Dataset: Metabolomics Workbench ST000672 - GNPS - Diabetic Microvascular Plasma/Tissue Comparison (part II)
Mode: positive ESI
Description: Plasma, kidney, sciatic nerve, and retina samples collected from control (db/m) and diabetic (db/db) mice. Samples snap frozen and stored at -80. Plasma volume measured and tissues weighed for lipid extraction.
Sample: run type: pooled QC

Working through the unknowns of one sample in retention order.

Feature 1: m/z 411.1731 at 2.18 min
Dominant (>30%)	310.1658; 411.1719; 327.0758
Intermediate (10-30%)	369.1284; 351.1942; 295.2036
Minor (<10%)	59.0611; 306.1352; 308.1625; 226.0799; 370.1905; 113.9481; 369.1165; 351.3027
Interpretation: Precursor loses C3H6 to 369.1284. By mass alone: 59.0611 C2H7N2+. Formula: undetermined. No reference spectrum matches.

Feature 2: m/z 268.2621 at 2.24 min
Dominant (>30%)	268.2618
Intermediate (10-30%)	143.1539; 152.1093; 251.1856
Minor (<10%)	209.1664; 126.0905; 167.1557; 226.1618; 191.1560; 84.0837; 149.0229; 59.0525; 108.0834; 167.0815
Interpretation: Best ion formula, uncertain: C17H34NO+. Another ion of the same compound would help confirm this.

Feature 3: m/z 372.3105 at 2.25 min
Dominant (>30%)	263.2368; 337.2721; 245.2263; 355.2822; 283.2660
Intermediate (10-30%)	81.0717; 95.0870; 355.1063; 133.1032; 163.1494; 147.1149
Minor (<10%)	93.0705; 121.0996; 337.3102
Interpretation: Formula candidates: C21H42NO4+ (score 0.90, explains 53%). Under C21H42NO4+: main product ions: 355.2822 C21H39O4+, 337.2721 C21H37O3+, 263.2368 C18H31O+, 245.2263 C18H29+, 93.0705 C7H9+. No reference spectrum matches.
